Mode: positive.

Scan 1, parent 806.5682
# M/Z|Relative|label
184.073|10000|C5H15NO4P+
Call: Ion C46H81NO8P+, likely [M+H]+ of C46H80NO8P; structure open. Class: Glycerophospholipids. Confidence 0.88.

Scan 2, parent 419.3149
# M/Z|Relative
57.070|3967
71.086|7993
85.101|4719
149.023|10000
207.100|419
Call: Ranked ion formulas (unconfirmed): C26H43O4+ (score 0.60, explains 77%). If C26H43O4+: peaks explained: 149.023 C8H5O3+, 85.101 C6H13+, 71.086 C5H11+, 57.070 C4H9+. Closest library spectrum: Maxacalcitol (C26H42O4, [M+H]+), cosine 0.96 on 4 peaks; too weak to name it. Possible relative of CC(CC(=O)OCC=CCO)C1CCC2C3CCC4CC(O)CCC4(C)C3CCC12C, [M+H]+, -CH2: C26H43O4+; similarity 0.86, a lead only.

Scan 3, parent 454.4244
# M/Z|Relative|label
57.070|1246|C4H9+
58.043|703|
70.984|823|
71.086|1342|C5H11+
138.128|1149|C9H16N+
166.123|6777|C10H16NO+
184.133|10000|C10H18NO2+
197.763|758|
306.287|984|
436.414|7690|C28H54NO2+ (loss of H2O)
454.426|1093|C28H56NO3+ precursor
Call: Tentatively 10-(octadecylamino)-10-oxodecanoic acid, CCCCCCCCCCCCCCCCCCNC(=O)CCCCCCCCC(=O)O or a related isomer (C28H55NO3, [M+H]+). Class: Fatty Acyls. Confidence 0.69.
Structure candidates for C28H55NO3 [M+H]+, most likely first: 10-(octadecylamino)-10-oxodecanoic acid, CCCCCCCCCCCCCCCCCCNC(=O)CCCCCCCCC(=O)O, p=69%; none of these, p=31%

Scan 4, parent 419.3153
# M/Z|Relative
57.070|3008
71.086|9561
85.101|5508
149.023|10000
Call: Ranked ion formulas (unconfirmed): C26H43O4+ (score 0.86, explains 75%). The first would be C26H42O4 as [M+H]+. If C26H43O4+: peaks explained: 149.023 C8H5O3+, 85.101 C6H13+, 71.086 C5H11+, 57.070 C4H9+. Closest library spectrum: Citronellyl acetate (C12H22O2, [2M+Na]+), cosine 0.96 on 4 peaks; too weak to name it.

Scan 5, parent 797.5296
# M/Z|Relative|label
91.919|499|
109.110|523|
120.966|2037|
128.996|502|
339.290|6382|C21H39O3+
459.248|10000|C21H41NaO7P+
Call: Best ion formula, uncertain: C42H79NaO10P+.

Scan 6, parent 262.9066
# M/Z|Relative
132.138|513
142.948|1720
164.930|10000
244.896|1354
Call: Reads as inorganic or metal-containing ion. Confidence 0.80.

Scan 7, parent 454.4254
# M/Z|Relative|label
57.070|991|C4H9+
71.086|1823|C5H11+
90.115|737|
166.122|5806|C10H16NO+
184.133|10000|C10H18NO2+
216.953|918|
268.300|1112|C18H38N+
436.416|5288|C28H54NO2+ (loss of H2O)
Call: Tentatively 10-(octadecylamino)-10-oxodecanoic acid, CCCCCCCCCCCCCCCCCCNC(=O)CCCCCCCCC(=O)O or a related isomer (C28H55NO3, [M+H]+). Class: Fatty Acyls. Confidence 0.69.
Structure candidates for C28H55NO3 [M+H]+, most likely first: 10-(octadecylamino)-10-oxodecanoic acid, CCCCCCCCCCCCCCCCCCNC(=O)CCCCCCCCC(=O)O, p=69%; none of these, p=31%

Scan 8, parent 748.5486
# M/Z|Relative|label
104.107|1522|C5H14NO+
184.073|10000|C5H15NO4P+
496.340|2603|C24H51NO7P+
563.504|1176|C36H67O4+
748.548|1174|C40H79NO9P+ precursor
Call: A weak lead: PC 32:1;O, C40H78NO9P, [M+H]+. Confidence 0.60.

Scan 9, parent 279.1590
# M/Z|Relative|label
57.070|455|C4H9+
149.023|10000|C8H5O3+
Call: Tentatively Dibutyl phthalate, CCCCOC(=O)c1ccccc1C(=O)OCCCC or a related isomer (C16H22O4, [M+H]+). Class: Benzene and substituted derivatives. Confidence 0.52.
Structure candidates for C16H22O4 [M+H]+, most likely first: Dibutyl phthalate, CCCCOC(=O)c1ccccc1C(=O)OCCCC, p=41%; Octyl hydrogen phthalate, CCCCCCCCOC(=O)c1ccccc1C(=O)O, p=12%; Diisobutyl phthalate, CC(C)COC(=O)c1ccccc1C(=O)OCC(C)C, p=6%; Butyl isobutyl phthalate, CCCCOC(=O)c1ccccc1C(=O)OCC(C)C, p=5%; none of these, p=36%

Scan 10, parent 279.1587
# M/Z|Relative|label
149.023|10000|C8H5O3+
Call: Tentatively Dibutyl phthalate, CCCCOC(=O)c1ccccc1C(=O)OCCCC or a related isomer (C16H22O4, [M+H]+). Class: Benzene and substituted derivatives. Confidence 0.52.
Structure candidates for C16H22O4 [M+H]+, most likely first: Dibutyl phthalate, CCCCOC(=O)c1ccccc1C(=O)OCCCC, p=47%; Octyl hydrogen phthalate, CCCCCCCCOC(=O)c1ccccc1C(=O)O, p=9%; Diisobutyl phthalate, CC(C)COC(=O)c1ccccc1C(=O)OCC(C)C, p=6%; Butyl isobutyl phthalate, CCCCOC(=O)c1ccccc1C(=O)OCC(C)C, p=4%; none of these, p=34%

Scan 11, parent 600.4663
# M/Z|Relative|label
89.060|7119|C4H9O2+
103.950|1743|
133.086|10000|C6H13O3+
177.112|2747|C8H17O4+
386.841|1613|
404.847|2242|
415.255|5527|C18H39O10+
Call: [M+NH4]+ of C30H62O10; probably Polidocanol, CCCCCCCCCCCCOCCOCCOCCOCCOCCOCCOCCOCCOCCO or a near isomer. Class: Organooxygen compounds. Confidence 0.83.
Structure candidates for C30H62O10 [M+NH4]+, most likely first: Polidocanol, CCCCCCCCCCCCOCCOCCOCCOCCOCCOCCOCCOCCOCCO, p=83%; none of these, p=17%

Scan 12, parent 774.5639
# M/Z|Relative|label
184.073|10000|C5H15NO4P+
774.563|400|C42H81NO9P+ precursor
Call: A weak lead: PC 34:2;O, C42H80NO9P, [M+H]+. Confidence 0.63.

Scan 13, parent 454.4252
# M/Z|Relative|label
67.923|564|
85.101|779|C6H13+
111.855|681|
166.123|3948|C10H16NO+
184.133|10000|C10H18NO2+
231.005|574|
263.817|592|
270.313|912|
352.109|681|
436.415|6104|C28H54NO2+ (loss of H2O)
Call: Tentatively 10-(octadecylamino)-10-oxodecanoic acid, CCCCCCCCCCCCCCCCCCNC(=O)CCCCCCCCC(=O)O or a related isomer (C28H55NO3, [M+H]+). Class: Fatty Acyls. Confidence 0.68.
Structure candidates for C28H55NO3 [M+H]+, most likely first: 10-(octadecylamino)-10-oxodecanoic acid, CCCCCCCCCCCCCCCCCCNC(=O)CCCCCCCCC(=O)O, p=68%; none of these, p=32%

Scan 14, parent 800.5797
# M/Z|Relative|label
184.073|10000|C5H15NO4P+
679.045|456|
Call: Probably PC 36:3;O, C44H82NO9P, as [M+H]+. Confidence 0.80.

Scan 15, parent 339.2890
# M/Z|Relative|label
55.055|630|C4H7+
57.070|2503|C4H9+
69.070|2853|C5H9+
71.086|2193|C5H11+
81.070|3163|C6H9+
83.086|4205|C6H11+
85.101|721|C6H13+
95.085|3187|C7H11+
96.089|659|
97.101|4033|C7H13+
109.101|2045|C8H13+
111.117|2292|C8H15+
121.101|986|C9H13+
123.117|633|C9H15+
135.117|964|C10H15+
136.121|1066|
142.122|665|
149.133|671|C11H17+
163.148|735|C12H19+
304.309|3961|
322.318|5918|
339.289|10000|C21H39O3+ precursor
Call: The ion is C21H39O3+. Class: Glycerolipids. Possibly formed in the source. Confidence 1.00.

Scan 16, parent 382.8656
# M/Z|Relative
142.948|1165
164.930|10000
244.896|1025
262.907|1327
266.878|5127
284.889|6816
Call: Reads as inorganic or metal-containing ion. Confidence 0.80.

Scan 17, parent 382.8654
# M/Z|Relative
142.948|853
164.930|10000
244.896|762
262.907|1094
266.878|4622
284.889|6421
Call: Reads as inorganic or metal-containing ion. Confidence 0.80.

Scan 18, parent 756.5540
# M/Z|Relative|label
184.073|10000|C5H15NO4P+
Call: Ion C42H79NO8P+, likely [M+H]+ of C42H78NO8P; structure open. Class: Glycerophospholipids. Confidence 0.88.

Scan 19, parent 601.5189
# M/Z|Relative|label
57.070|1781|C4H9+
89.060|3843|
133.086|3242|
155.988|1938|
223.790|2321|
257.843|2065|
320.715|2693|
341.305|3718|C21H41O3+
601.517|10000|C39H69O4+ precursor
Call: Ion C39H69O4+, likely [M+H-H2O]+ of C39H70O5; structure open. Class: Glycerolipids. This scan alone may not settle the call. Confidence 0.72.

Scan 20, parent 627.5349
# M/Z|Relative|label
51.022|1293|C4H3+
57.951|1431|
59.063|1539|
65.949|1215|
67.054|1451|C5H7+
81.070|2114|C6H9+
85.914|1508|
95.086|5679|C7H11+
202.036|1620|
205.195|1721|C15H25+
293.947|1807|
339.289|8120|C21H39O3+
448.671|1777|
575.976|1624|
617.417|1854|
627.531|10000|C41H71O4+ precursor
Call: Ion C41H71O4+, likely [M+H-H2O]+ of C41H72O5; structure open. Class: Glycerolipids. This scan alone may not settle the call. Confidence 0.90.

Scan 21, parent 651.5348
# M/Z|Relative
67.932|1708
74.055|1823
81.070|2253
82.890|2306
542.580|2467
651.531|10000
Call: Reads as inorganic or metal-containing ion. Confidence 0.65.

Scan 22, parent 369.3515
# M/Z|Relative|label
81.070|1142|C6H9+
83.085|414|C6H11+
95.086|1068|C7H11+
109.101|1089|C8H13+
111.117|688|C8H15+
123.117|369|C9H15+
128.143|1234|
135.117|1394|C10H15+
147.117|1947|C11H15+
149.132|1348|C11H17+
161.133|2693|C12H17+
163.148|323|C12H19+
175.148|1060|C13H19+
189.164|964|C14H21+
203.180|802|C15H23+
213.196|1030|
215.179|811|C16H23+
229.196|392|C17H25+
233.226|400|C17H29+
257.226|678|C19H29+
259.242|685|C19H31+
369.351|10000|C27H45+ precursor
Call: Tentatively Cholesterol, CC(C)CCCC(C)C1CCC2C3CC=C4CC(O)CCC4(C)C3CCC12C (C27H46O, [M+H-H2O]+). Class: Steroids and steroid derivatives. Confidence 0.58.
Structure candidates for C27H46O [M+H-H2O]+, most likely first: Cholesterol, CC(C)CCCC(C)C1CCC2C3CC=C4CC(O)CCC4(C)C3CCC12C, p=58%; none of these, p=42%

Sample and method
Source: Homo sapiens
MS platform: Thermo Q Exactive Orbitrap
Run details: extract: butanol-methanol 1:1; material: prostate cancer cells; strain: 22Rv1; genotype: THEM6 knockout 2 (CRISPR); condition: 22rv1_T6_KO2; chromatography: Reversed phase; Acquity CSH C18 (100 x 2.1mm, 1.7um)
Project: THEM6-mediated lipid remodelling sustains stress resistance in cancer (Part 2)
